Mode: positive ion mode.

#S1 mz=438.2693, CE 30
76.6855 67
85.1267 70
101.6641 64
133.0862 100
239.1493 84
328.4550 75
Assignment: Tentative composition C20H40NO9+. This ion alone may not settle the call. Some main peaks are unassigned, so the spectrum may be mixed. The spectrum may be mixed. Retention 7.3 min.

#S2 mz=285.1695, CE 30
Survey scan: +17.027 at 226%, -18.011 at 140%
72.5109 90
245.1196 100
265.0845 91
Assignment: Tentative composition C15H25O5+. This ion alone may not settle the call. Some main peaks are unassigned, so the spectrum may be mixed. Retention 7.3 min.

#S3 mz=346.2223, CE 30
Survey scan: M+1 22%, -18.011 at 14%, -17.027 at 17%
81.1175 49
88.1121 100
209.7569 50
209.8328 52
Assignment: Tentative composition C17H32NO6+. A better scan would help confirm this. Some main peaks are unassigned, so the spectrum may be mixed. Retention 7.3 min.

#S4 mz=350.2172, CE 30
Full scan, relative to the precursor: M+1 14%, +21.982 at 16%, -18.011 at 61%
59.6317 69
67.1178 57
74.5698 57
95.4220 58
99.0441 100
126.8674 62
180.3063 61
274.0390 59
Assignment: Tentative composition C16H32NO7+. Some main peaks are unassigned, so the spectrum may be mixed. Retention 7.3 min.

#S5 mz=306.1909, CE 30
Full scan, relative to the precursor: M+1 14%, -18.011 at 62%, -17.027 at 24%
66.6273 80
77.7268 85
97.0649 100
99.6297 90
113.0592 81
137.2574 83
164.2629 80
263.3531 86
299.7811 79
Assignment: Tentative composition C14H28NO6+. Some main peaks are unassigned, so the spectrum may be mixed. Retention 7.4 min.

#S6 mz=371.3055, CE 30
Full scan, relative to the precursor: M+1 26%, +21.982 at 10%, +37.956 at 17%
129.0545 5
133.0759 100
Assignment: Ion C24H39N2O+, likely [M+H]+ of C24H38N2O; structure open. Retention 7.4 min.
Peaks:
  133.0759 C8H9N2+

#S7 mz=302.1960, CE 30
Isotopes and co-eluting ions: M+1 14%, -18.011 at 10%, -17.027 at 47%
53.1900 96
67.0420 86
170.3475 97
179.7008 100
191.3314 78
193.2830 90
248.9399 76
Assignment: Tentative composition C15H28NO5+. A better scan would help confirm this. Some main peaks are unassigned, so the spectrum may be mixed. Retention 7.4 min.

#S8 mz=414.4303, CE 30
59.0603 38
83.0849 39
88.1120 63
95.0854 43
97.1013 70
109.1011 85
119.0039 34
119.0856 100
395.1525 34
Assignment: Ion formula C26H56NO2+; adduct and structure open. The spectrum may be mixed. Retention 7.4 min.
Peaks:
  83.0849 C6H11+
  95.0854 C7H11+
  97.1013 C7H13+
  109.1011 C8H13+

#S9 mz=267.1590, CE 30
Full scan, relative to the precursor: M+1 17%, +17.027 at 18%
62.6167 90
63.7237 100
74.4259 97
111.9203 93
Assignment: Tentative composition C15H23O4+. A better scan would help confirm this. Some main peaks are unassigned, so the spectrum may be mixed. Retention 7.4 min.

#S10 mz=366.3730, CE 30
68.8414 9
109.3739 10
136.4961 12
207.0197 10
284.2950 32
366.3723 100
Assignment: Ion formula C24H48NO+; adduct and structure open. A better scan would help confirm this. The spectrum may be mixed. Retention 7.4 min.

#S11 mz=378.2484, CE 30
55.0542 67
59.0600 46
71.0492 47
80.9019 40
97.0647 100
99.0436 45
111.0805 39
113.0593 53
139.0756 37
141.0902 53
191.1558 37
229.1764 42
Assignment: Ion formula C18H36NO7+; adduct and structure open. A better scan would help confirm this. The spectrum may be mixed. Retention 7.4 min.
Peaks:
  55.0542 C4H7+
  71.0492 C4H7O+
  97.0647 C6H9O+
  99.0436 C5H7O2+
  111.0805 C7H11O+
  113.0593 C6H9O2+
  139.0756 C8H11O2+
  141.0902 C8H13O2+

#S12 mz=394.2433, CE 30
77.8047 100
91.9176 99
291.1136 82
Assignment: Tentative composition C18H36NO8+. A better scan would help confirm this. Some main peaks are unassigned, so the spectrum may be mixed. The spectrum may be mixed. Retention 7.4 min.

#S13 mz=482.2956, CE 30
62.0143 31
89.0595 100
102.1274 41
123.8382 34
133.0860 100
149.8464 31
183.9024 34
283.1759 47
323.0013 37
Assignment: Tentative composition C22H44NO10+. The spectrum may be mixed. Retention 7.4 min.
Peaks:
  89.0595 C4H9O2+
  133.0860 C6H13O3+

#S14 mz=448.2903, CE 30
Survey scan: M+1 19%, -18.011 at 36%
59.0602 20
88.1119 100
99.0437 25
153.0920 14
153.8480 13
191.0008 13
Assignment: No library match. No confident formula. Fragments with one fitting formula: 99.0437 C5H7O2+, 88.1119 C5H14N+, 59.0602 C2H7N2+. Retention 7.4 min.

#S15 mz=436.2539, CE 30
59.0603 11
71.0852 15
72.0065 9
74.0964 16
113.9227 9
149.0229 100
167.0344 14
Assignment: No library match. No confident formula. Fragments with one fitting formula: 74.0964 C4H12N+, 71.0852 C5H11+, 59.0603 C2H7N2+. The spectrum may be mixed. Retention 7.4 min.

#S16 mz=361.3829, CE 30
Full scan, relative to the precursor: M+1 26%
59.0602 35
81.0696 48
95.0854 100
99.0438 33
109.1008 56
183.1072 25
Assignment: Tentative composition C26H49+. Retention 7.4 min.
Peaks:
  81.0696 C6H9+
  95.0854 C7H11+
  109.1008 C8H13+

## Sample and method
Species: Caenorhabditis elegans
MS platform: Thermo Orbitrap ID-X Tribrid
Medium: NGM plates with OP50, 51 mM NaCl
Material: whole worms (day 1 adults)
Genotype: osm-8(dr170) mutant
Time: day 1 adult
Method: positive mode lipidomics, C18
This injection: sample source: C.Elegans tissue
Dataset: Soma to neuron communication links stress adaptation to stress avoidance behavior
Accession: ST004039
